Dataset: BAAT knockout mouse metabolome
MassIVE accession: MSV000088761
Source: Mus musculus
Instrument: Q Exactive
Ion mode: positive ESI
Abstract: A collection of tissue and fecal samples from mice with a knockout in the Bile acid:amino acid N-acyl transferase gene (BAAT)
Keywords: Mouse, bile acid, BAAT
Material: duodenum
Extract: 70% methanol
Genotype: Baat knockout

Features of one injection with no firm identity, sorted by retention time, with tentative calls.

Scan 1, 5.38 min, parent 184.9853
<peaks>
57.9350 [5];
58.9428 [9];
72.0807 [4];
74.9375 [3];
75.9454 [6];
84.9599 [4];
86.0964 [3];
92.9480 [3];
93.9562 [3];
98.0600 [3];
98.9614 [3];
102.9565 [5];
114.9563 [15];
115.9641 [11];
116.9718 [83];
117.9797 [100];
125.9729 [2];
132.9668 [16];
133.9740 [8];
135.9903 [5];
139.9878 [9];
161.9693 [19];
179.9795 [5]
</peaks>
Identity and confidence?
Reads as inorganic or metal-containing ion. Estimated probability 0.80.

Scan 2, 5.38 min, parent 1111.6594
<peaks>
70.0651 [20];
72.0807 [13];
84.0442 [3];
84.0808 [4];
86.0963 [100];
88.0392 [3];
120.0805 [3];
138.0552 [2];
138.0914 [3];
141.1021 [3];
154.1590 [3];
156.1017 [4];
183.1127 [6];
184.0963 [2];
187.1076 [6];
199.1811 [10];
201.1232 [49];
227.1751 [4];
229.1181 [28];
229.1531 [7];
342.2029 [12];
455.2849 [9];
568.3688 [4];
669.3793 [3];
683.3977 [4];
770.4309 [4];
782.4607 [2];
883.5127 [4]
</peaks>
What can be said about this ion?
By mass alone: 86.0963 C5H12N+, 72.0807 C4H10N+, 70.0651 C4H8N+.

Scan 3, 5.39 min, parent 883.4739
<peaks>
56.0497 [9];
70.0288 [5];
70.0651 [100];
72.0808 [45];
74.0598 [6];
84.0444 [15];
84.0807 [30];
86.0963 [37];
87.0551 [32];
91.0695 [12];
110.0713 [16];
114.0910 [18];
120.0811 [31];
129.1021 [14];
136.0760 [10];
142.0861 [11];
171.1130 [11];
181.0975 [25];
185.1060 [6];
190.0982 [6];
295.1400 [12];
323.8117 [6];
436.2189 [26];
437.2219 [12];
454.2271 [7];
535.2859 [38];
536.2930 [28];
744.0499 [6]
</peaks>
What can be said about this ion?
By mass alone: 171.1130 C8H15N2O2+, 142.0861 C7H12NO2+, 136.0760 C8H10NO+, 129.1021 C6H13N2O+, 120.0811 C8H10N+, 114.0910 C6H12NO+, 110.0713 C5H8N3+, 87.0551 C3H7N2O+, 86.0963 C5H12N+, 84.0807 C5H10N+, 84.0444 C4H6NO+, 74.0598 C3H8NO+, 72.0808 C4H10N+, 70.0651 C4H8N+, 70.0288 C3H4NO+, 56.0497 C3H6N+.

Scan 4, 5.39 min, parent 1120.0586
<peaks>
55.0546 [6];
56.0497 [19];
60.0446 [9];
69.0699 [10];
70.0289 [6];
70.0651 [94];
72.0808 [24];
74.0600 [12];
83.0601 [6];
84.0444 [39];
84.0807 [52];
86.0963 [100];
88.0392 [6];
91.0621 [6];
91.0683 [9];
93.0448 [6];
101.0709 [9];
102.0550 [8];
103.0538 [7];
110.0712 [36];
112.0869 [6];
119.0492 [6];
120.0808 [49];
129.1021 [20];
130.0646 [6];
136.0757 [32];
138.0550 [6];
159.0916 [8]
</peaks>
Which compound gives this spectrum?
By mass alone: 159.0916 C10H11N2+, 138.0550 C7H8NO2+, 136.0757 C8H10NO+, 130.0646 C9H8N+, 129.1021 C6H13N2O+, 120.0808 C8H10N+, 112.0869 C5H10N3+, 110.0712 C5H8N3+, 103.0538 C8H7+, 102.0550 C4H8NO2+, 101.0709 C4H9N2O+, 93.0448 C5H5N2+, 88.0392 C3H6NO2+, 86.0963 C5H12N+, 84.0807 C5H10N+, 84.0444 C4H6NO+, 83.0601 C4H7N2+, 74.0600 C3H8NO+, 72.0808 C4H10N+, 70.0651 C4H8N+, 70.0289 C3H4NO+, 69.0699 C5H9+, 60.0446 C2H6NO+, 56.0497 C3H6N+, 55.0546 C4H7+.

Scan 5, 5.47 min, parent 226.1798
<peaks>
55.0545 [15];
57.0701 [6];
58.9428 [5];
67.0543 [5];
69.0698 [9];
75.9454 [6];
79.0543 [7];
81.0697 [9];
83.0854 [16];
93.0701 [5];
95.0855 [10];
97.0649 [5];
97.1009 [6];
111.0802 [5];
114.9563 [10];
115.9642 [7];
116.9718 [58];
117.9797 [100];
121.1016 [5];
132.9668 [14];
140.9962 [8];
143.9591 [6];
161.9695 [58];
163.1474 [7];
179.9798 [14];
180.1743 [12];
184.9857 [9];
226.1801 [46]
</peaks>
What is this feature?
Tentative composition C13H24NO2+. A better scan would help confirm this. Some main peaks are unassigned, so the spectrum may be mixed.

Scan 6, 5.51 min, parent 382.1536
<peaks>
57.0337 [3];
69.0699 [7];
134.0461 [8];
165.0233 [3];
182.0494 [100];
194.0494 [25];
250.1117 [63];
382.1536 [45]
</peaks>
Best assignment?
Likely CSc1nc(NCC=C(C)C)c2ncn(C3OC(CO)C(O)C3O)c2n1 (C16H23N5O4S, [M+H]+). Likely class: Purine nucleosides. Estimated probability 0.78.
Peaks: 69.0699 = C5H9+ (*CC=C(C)C); 134.0461 = C5H4N5+; 182.0494 = C6H8N5S+; 194.0494 = C7H8N5S+; 250.1117 = C11H16N5S+ (*n1cnc2c(NCC=C(C)C)nc(SC)nc21); 382.1536 = precursor
Ranked candidates for C16H23N5O4S [M+H]+: CSc1nc(NCC=C(C)C)c2ncn(C3OC(CO)C(O)C3O)c2n1 0.78; not listed 0.22

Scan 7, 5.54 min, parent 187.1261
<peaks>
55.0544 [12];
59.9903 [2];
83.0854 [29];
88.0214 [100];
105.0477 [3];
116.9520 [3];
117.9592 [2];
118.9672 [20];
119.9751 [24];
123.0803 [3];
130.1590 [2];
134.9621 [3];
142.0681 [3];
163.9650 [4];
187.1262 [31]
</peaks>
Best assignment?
Likely 3-cyclohexyl-1,1-dimethylthiourea, CN(C)C(=S)NC1CCCCC1 (C9H18N2S, [M+H]+). Likely class: Thioureas. Estimated probability 0.74.
Peaks: 55.0544 = C4H7+; 83.0854 = C6H11+ (*C1CCCCC1); 88.0214 = C3H6NS+ (loss of C6H13N); 187.1262 = precursor
Ranked candidates for C9H18N2S [M+H]+: 3-cyclohexyl-1,1-dimethylthiourea, CN(C)C(=S)NC1CCCCC1 0.74; not listed 0.26

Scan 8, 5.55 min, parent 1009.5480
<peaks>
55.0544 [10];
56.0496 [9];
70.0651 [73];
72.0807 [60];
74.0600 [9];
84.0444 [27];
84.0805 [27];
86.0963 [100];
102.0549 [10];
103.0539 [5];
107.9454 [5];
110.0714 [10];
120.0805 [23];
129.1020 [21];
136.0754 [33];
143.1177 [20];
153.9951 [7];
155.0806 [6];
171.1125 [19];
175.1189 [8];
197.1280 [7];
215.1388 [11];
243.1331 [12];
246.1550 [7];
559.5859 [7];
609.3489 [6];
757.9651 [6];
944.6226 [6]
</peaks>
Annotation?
By mass alone: 171.1125 C8H15N2O2+, 143.1177 C7H15N2O+, 136.0754 C8H10NO+, 129.1020 C6H13N2O+, 120.0805 C8H10N+, 110.0714 C5H8N3+, 103.0539 C8H7+, 102.0549 C4H8NO2+, 86.0963 C5H12N+, 84.0805 C5H10N+, 84.0444 C4H6NO+, 74.0600 C3H8NO+, 72.0807 C4H10N+, 70.0651 C4H8N+, 56.0496 C3H6N+, 55.0544 C4H7+.

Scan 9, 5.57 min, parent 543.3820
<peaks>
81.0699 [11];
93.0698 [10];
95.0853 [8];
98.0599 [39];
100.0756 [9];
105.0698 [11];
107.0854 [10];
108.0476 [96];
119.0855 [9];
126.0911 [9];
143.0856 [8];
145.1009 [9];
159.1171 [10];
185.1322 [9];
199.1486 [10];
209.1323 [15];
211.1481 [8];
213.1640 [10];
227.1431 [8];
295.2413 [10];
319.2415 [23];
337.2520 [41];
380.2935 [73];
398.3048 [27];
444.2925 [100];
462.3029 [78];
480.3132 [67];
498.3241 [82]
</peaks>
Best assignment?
Ion C29H55N2O5S+, likely [M+NH4]+ of C29H51NO5S; structure open. Estimated probability 0.71.
Peaks: 81.0699 = C6H9+; 93.0698 = C7H9+; 95.0853 = C7H11+; 98.0599 = C5H8NO+; 100.0756 = C5H10NO+; 105.0698 = C8H9+; 107.0854 = C8H11+; 108.0476 = C3H10NOS+; 119.0855 = C9H11+; 126.0911 = C7H12NO+; 143.0856 = C11H11+; 145.1009 = C11H13+; 159.1171 = C12H15+; 185.1322 = C14H17+; 199.1486 = C15H19+; 211.1481 = C16H19+; 213.1640 = C16H21+; 227.1431 = C16H19O+; 295.2413 = C22H31+; 319.2415 = C16H35N2O2S+; 337.2520 = C16H37N2O3S+; 380.2935 = C26H38NO+; 398.3048 = C26H40NO2+; 444.2925 = C27H42NO2S+ (loss of C2H13NO3); 462.3029 = C27H44NO3S+ (loss of C2H11NO2); 480.3132 = C27H46NO4S+ (loss of C2H9NO); 498.3241 = C27H48NO5S+ (loss of C2H7N)

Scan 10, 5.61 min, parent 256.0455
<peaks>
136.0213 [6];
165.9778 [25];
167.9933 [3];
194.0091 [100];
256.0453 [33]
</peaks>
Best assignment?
Likely 2-[2-(1,3-benzothiazol-2-ylsulfanyl)ethoxy]ethanol, OCCOCCSc1nc2ccccc2s1 (C11H13NO2S2, [M+H]+). Likely class: Benzothiazoles. Estimated probability 0.79.
Peaks: 136.0213 = C7H6NS+ (*c1nc2ccccc2s1); 165.9778 = C7H4NS2+ (*Sc1nc2ccccc2s1); 194.0091 = C9H8NS2+ (*CCSc1nc2ccccc2s1); 256.0453 = precursor
Ranked candidates for C11H13NO2S2 [M+H]+: 2-[2-(1,3-benzothiazol-2-ylsulfanyl)ethoxy]ethanol, OCCOCCSc1nc2ccccc2s1 0.79; not listed 0.21

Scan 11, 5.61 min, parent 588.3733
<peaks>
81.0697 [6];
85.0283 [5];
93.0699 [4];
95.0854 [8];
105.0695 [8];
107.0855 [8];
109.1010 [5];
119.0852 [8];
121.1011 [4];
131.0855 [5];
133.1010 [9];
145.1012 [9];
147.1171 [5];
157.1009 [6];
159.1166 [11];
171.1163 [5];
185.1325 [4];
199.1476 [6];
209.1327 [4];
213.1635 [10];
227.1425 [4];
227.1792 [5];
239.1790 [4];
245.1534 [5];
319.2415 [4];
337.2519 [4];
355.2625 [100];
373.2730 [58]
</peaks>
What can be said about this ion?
Composition C30H54NO10+; not identified further. Some main peaks are unassigned, so the spectrum may be mixed.

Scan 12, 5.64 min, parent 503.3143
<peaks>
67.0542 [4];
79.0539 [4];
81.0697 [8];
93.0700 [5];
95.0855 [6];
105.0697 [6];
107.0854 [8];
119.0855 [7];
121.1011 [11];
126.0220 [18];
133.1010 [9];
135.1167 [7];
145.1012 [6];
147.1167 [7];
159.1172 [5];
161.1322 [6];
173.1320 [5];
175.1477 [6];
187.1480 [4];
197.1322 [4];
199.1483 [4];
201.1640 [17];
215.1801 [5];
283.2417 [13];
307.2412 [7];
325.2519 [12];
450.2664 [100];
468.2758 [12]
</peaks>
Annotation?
Tentatively CC(CC(=O)NCCS(=O)(=O)O)C1CCC2C3C(O)CC4CC(O)CCC4(C)C3CCC12C (C25H43NO6S, [M+NH4]+). Likely class: Steroids and steroid derivatives. Estimated probability 0.61.
Peaks: 67.0542 = C5H7+; 81.0697 = C6H9+; 93.0700 = C7H9+; 95.0855 = C7H11+; 105.0697 = C8H9+; 107.0854 = C8H11+; 119.0855 = C9H11+; 121.1011 = C9H13+; 126.0220 = C2H8NO3S+; 133.1010 = C10H13+; 135.1167 = C10H15+; 145.1012 = C11H13+; 147.1167 = C11H15+; 159.1172 = C12H15+; 161.1322 = C12H17+; 173.1320 = C13H17+; 175.1477 = C13H19+; 197.1322 = C15H17+; 199.1483 = C15H19+; 201.1640 = C15H21+; 215.1801 = C16H23+; 325.2519 = C23H33O+; 450.2664 = C25H40NO4S+ (loss of 2 H2O + NH3); 468.2758 = C25H42NO5S+ (loss of H2O + NH3)
Ranked candidates for C25H43NO6S [M+NH4]+: CC(CC(=O)NCCS(=O)(=O)O)C1CCC2C3C(O)CC4CC(O)CCC4(C)C3CCC12C 0.61; CC(CC(=O)NCCS(=O)(=O)O)C1CCC2C1C(C)CC1C2C(O)CC2CC(O)CCC21C 0.08; not listed 0.31

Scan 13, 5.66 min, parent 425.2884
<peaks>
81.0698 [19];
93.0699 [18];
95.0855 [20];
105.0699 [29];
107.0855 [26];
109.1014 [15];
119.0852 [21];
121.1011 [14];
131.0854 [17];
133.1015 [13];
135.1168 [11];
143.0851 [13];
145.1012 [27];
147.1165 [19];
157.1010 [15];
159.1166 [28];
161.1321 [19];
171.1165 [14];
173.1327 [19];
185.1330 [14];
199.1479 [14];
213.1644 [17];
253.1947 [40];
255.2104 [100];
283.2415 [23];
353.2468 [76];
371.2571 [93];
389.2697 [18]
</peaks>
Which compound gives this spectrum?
Composition C24H41O6+; not identified further. Likely class: Steroids and steroid derivatives. Estimated probability 0.93.
Peaks: 81.0698 = C6H9+; 93.0699 = C7H9+; 95.0855 = C7H11+; 105.0699 = C8H9+; 107.0855 = C8H11+; 109.1014 = C8H13+; 119.0852 = C9H11+; 121.1011 = C9H13+; 131.0854 = C10H11+; 133.1015 = C10H13+; 135.1168 = C10H15+; 143.0851 = C11H11+; 145.1012 = C11H13+; 147.1165 = C11H15+; 157.1010 = C12H13+; 159.1166 = C12H15+; 161.1321 = C12H17+; 171.1165 = C13H15+; 173.1327 = C13H17+; 185.1330 = C14H17+; 199.1479 = C15H19+; 213.1644 = C16H21+; 283.2415 = C21H31+; 353.2468 = C24H33O2+ (loss of H8O4); 371.2571 = C24H35O3+ (loss of 3 H2O); 389.2697 = C24H37O4+ (loss of 2 H2O)

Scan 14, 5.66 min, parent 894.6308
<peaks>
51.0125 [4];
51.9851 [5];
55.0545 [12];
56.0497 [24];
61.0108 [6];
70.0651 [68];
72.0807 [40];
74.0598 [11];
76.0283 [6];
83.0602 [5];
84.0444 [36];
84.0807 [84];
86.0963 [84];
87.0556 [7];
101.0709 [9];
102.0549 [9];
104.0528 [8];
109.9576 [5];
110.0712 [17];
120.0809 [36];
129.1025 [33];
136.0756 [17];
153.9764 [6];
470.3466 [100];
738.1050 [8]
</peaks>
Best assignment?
By mass alone: 136.0756 C8H10NO+, 129.1025 C6H13N2O+, 120.0809 C8H10N+, 110.0712 C5H8N3+, 102.0549 C4H8NO2+, 101.0709 C4H9N2O+, 87.0556 C3H7N2O+, 86.0963 C5H12N+, 84.0807 C5H10N+, 84.0444 C4H6NO+, 83.0602 C4H7N2+, 74.0598 C3H8NO+, 72.0807 C4H10N+, 70.0651 C4H8N+, 56.0497 C3H6N+, 55.0545 C4H7+.

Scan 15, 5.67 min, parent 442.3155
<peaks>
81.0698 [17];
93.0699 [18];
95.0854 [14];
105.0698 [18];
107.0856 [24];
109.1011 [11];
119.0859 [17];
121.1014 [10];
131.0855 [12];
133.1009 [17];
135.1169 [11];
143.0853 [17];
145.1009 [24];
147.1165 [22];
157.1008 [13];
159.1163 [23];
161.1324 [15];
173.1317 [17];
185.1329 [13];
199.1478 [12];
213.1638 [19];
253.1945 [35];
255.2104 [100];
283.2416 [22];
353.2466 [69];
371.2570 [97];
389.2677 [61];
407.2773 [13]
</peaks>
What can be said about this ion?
Ion C24H44NO6+, likely [M+NH4]+ of C24H40O6; structure open. Estimated probability 0.96.
Peaks: 81.0698 = C6H9+; 93.0699 = C7H9+; 95.0854 = C7H11+; 105.0698 = C8H9+; 107.0856 = C8H11+; 109.1011 = C8H13+; 119.0859 = C9H11+; 121.1014 = C9H13+; 131.0855 = C10H11+; 133.1009 = C10H13+; 135.1169 = C10H15+; 143.0853 = C11H11+; 145.1009 = C11H13+; 147.1165 = C11H15+; 157.1008 = C12H13+; 159.1163 = C12H15+; 161.1324 = C12H17+; 173.1317 = C13H17+; 185.1329 = C14H17+; 199.1478 = C15H19+; 213.1638 = C16H21+; 283.2416 = C21H31+; 353.2466 = C24H33O2+ (loss of H11NO4); 371.2570 = C24H35O3+ (loss of H9NO3); 389.2677 = C24H37O4+ (loss of 2 H2O + NH3)
Ranked candidates for C24H40O6 [M+NH4]+: 1b,3a,7b-Trihydroxy-5b-cholanoic acid, CC12CCC3C(C(O)CC4CC(O)CC(O)C43C)C1CCC2C(O)CCCC(=O)O 0.05; CC(CC(O)C(=O)O)C1CC(O)C2C3C(O)CC4CC(O)CCC4(C)C3CCC12C 0.04; CC(C(O)CC(=O)O)C1CCC2C3C(O)CC4CC(O)CCC4(C)C3CC(O)C12C 0.03; not listed 0.88
